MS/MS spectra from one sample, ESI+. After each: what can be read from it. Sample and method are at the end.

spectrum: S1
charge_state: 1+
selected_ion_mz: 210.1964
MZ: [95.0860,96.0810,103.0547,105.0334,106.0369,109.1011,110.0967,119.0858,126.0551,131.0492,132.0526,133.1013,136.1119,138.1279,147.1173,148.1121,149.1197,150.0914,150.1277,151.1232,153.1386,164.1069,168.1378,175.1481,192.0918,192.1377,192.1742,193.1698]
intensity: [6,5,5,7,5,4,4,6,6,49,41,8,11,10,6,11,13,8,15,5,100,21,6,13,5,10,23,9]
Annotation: Ion formula probably C12H24N3+. This spectrum alone may not be enough to confirm it. Observed at 586 s.

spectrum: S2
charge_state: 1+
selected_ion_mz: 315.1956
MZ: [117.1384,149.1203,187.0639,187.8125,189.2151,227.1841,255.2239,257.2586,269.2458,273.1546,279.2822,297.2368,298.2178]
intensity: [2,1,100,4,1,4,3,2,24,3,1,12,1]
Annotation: Composition C20H27O3+; not identified further. This scan alone may not settle the call. Much of the strong signal is not assigned to this ion. Observed at 590 s.

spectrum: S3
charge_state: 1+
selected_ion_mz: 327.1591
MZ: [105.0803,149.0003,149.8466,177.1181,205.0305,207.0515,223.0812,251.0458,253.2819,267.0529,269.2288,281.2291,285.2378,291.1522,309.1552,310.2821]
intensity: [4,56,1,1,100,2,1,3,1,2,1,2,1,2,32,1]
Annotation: Composition C20H23O4+; not identified further. This scan alone may not settle the call. Much of the strong signal is not assigned to this ion. Observed at 591 s.

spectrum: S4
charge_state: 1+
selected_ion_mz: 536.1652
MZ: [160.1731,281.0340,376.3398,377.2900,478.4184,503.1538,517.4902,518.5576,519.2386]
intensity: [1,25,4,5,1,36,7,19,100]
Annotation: Likely siloxane background ion. This scan alone may not settle the call. Observed at 592 s.

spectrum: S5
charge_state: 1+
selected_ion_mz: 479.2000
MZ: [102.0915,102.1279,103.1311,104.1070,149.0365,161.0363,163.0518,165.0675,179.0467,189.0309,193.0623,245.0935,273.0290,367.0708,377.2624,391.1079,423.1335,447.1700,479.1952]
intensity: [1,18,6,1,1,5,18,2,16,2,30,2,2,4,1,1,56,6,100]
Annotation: Ion formula probably C21H37O8P2+. Observed at 602 s.
Peak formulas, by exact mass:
- 161.0363 C6H10O3P+
- 163.0518 C6H12O3P+
- 165.0675 C6H14O3P+
- 179.0467 C6H12O4P+
- 193.0623 C7H14O4P+
- 273.0290 C7H15O7P2+
- 367.0708 C13H21O8P2+ (loss of C8H16)
- 423.1335 C17H29O8P2+ (loss of C4H8)
- 447.1700 C20H33O7P2+ (loss of CH4O)
- 479.1952 precursor

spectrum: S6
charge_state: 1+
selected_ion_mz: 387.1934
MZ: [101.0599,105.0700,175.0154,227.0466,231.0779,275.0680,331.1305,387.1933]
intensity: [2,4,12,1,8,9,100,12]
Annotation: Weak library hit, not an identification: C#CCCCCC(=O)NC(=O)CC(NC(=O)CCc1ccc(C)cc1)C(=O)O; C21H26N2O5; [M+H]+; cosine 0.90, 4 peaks. Tentative formulas, best first: C19H32O6P+ (100% of fragment height). Losses from the precursor: C4H8 to 331.1305. Observed at 607 s.

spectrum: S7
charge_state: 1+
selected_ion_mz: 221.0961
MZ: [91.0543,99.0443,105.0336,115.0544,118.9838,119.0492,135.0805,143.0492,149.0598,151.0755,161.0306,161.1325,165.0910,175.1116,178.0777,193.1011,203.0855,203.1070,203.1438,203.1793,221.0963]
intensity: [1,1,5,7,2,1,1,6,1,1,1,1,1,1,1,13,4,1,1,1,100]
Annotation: Ion C16H13O+, likely [M+H]+ of C16H12O; structure open. Observed at 616 s.
Peak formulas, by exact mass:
- 91.0543 C7H7+ (loss of C9H6O)
- 105.0336 C7H5O+ (loss of C9H8)
- 115.0544 C9H7+ (loss of C7H6O)
- 119.0492 C8H7O+ (loss of C8H6)
- 143.0492 C10H7O+ (loss of C6H6)
- 193.1011 C15H13+ (loss of CO)
- 203.0855 C16H11+ (loss of H2O)
- 221.0963 precursor
Candidates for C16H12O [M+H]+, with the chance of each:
- 2,5-diphenylfuran, c1ccc(-c2ccc(-c3ccccc3)o2)cc1 (0.46)
- none of these (0.54)

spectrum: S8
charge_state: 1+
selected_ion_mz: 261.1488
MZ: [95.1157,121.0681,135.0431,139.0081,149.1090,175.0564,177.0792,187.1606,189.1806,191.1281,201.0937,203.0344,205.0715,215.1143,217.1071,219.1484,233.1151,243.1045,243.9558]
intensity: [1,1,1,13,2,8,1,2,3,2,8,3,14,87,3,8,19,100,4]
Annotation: Composition C16H21O3+; not identified further. This scan alone may not settle the call. Much of the strong signal is not assigned to this ion. Observed at 620 s.

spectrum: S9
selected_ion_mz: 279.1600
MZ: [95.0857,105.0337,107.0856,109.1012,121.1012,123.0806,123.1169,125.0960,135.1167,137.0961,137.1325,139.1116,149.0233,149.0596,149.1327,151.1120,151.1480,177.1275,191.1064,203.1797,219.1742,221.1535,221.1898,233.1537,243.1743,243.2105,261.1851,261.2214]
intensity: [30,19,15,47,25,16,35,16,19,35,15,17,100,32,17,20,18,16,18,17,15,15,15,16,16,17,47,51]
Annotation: Ion C16H23O4+, likely [M+H]+ of C16H22O4; structure open. Observed at 628 s.
Peak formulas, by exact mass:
- 95.0857 C7H11+ (loss of C9H12O4)
- 105.0337 C7H5O+ (loss of C9H18O3)
- 107.0856 C8H11+ (loss of C8H12O4)
- 109.1012 C8H13+ (loss of C8H10O4)
- 121.1012 C9H13+ (loss of C7H10O4)
- 123.0806 C8H11O+ (loss of C8H12O3)
- 123.1169 C9H15+ (loss of C7H8O4)
- 125.0960 C8H13O+ (loss of C8H10O3)
- 135.1167 C10H15+ (loss of C6H8O4)
- 137.0961 C9H13O+ (loss of C7H10O3)
- 137.1325 C10H17+ (loss of C6H6O4)
- 139.1116 C9H15O+ (loss of C7H8O3)
- 149.0233 C8H5O3+ (loss of C8H18O)
- 149.0596 C9H9O2+ (loss of C7H14O2)
- 149.1327 C11H17+ (loss of C5H6O4)
- 151.1120 C10H15O+ (loss of C6H8O3)
- 151.1480 C11H19+ (loss of C5H4O4)
- 177.1275 C12H17O+ (loss of C4H6O3)
- 191.1064 C12H15O2+ (loss of C4H8O2)
- 221.1535 C14H21O2+ (loss of C2H2O2)
- 233.1537 C15H21O2+ (loss of CH2O2)

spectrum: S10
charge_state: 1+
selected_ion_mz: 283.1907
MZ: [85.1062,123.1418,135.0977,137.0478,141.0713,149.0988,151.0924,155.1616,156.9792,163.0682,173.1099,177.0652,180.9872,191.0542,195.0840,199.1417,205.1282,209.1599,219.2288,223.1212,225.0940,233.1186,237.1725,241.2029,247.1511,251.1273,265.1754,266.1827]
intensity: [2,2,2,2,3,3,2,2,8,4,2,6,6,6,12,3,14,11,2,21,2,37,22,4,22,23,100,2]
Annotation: Ion formula probably C16H27O4+. This scan alone may not settle the call. Much of the strong signal is not assigned to this ion. Observed at 634 s.

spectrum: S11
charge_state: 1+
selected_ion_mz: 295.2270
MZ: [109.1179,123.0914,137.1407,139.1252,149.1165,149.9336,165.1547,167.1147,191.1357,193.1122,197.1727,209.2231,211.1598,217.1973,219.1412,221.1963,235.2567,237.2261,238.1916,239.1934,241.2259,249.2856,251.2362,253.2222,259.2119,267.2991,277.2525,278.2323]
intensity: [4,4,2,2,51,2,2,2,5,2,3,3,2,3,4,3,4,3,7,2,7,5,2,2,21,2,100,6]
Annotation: Composition C18H31O3+; not identified further. This scan alone may not settle the call. Much of the strong signal is not assigned to this ion. Observed at 635 s.

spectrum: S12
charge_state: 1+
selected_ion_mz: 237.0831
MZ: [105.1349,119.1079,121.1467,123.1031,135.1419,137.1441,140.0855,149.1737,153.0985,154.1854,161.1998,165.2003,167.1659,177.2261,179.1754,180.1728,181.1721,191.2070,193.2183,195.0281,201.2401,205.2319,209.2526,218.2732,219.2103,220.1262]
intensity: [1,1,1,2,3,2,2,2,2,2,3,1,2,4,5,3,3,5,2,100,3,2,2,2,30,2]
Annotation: Likely calcium adduct ion: CaC8H21O3S+. This scan alone may not settle the call. Observed at 638 s.

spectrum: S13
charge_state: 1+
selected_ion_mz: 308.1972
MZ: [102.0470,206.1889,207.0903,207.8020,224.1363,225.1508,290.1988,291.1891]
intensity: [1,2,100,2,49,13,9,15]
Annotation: Ion C16H26N3O3+, likely [M+H]+ of C16H25N3O3; structure open. This scan alone may not settle the call. Observed at 641 s.
Peak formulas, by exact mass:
- 207.0903 C11H13NO3+•

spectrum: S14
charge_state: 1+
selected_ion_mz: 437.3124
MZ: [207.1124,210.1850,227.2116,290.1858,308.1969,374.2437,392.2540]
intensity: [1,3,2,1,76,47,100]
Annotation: Ion formula probably C23H41N4O4+. Observed at 641 s.
Peak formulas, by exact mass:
- 308.1969 C16H26N3O3+ (loss of C7H15NO)
- 374.2437 C21H32N3O3+ (loss of C2H9NO)
- 392.2540 C21H34N3O4+ (loss of C2H7N)

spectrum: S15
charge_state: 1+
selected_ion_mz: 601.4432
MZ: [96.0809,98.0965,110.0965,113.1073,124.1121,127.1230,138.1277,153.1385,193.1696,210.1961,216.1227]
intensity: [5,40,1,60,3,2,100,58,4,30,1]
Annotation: Small ions: 153.1385 C9H17N2+, 138.1277 C9H16N+, 113.1073 C6H13N2+, 98.0965 C6H12N+, 96.0809 C6H10N+. Observed at 642 s.

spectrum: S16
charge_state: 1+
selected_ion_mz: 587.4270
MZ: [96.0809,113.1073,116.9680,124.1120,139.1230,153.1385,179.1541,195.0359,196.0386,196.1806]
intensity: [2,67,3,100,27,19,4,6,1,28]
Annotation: Small ions: 153.1385 C9H17N2+, 139.1230 C8H15N2+, 124.1120 C8H14N+, 113.1073 C6H13N2+. Observed at 650 s.

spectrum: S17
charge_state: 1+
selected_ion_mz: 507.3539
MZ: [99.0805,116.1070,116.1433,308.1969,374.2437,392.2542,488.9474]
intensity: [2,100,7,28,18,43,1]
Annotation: Tentative formulas, best first: C27H47N4O5+ (96% of fragment height). Small ions: 116.1433 C7H18N+. Observed at 655 s.

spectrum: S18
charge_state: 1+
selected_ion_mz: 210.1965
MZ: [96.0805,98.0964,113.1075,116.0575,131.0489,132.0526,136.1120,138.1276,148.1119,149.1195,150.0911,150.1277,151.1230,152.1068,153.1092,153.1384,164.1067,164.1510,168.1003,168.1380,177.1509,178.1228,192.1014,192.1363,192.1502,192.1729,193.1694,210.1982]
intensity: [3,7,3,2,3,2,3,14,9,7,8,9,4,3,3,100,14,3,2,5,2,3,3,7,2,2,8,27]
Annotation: Ion C12H24N3+, likely [M+H]+ of C12H23N3; structure open. Observed at 659 s.
Peak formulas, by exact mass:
- 98.0964 C6H12N+ (loss of C6H12N2)
- 138.1276 C9H16N+ (loss of C3H8N2)
- 150.1277 C10H16N+ (loss of C2H8N2)
- 151.1230 C9H15N2+ (loss of C3H9N)
- 153.1384 C9H17N2+ (loss of C3H7N)
- 193.1694 C12H21N2+ (loss of NH3)
- 210.1982 precursor

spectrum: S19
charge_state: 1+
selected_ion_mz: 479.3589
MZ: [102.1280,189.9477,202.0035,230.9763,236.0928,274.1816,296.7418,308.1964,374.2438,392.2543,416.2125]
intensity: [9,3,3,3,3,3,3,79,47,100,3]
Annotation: Tentative formulas, best first: C26H47N4O4+ (79% of fragment height). Small ions: 102.1280 C6H16N+. Observed at 661 s.

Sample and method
Sample origin: Homo sapiens
Acquired on: LTQ Orbitrap Velos
This injection: time: 36 h; treatment: mock infection; material: primary human airway epithelial cells; method: lipidomics, positive mode, LTQ Orbitrap Velos, HSS T3 column; extract: MPLEx chloroform/methanol, organic phase
Project: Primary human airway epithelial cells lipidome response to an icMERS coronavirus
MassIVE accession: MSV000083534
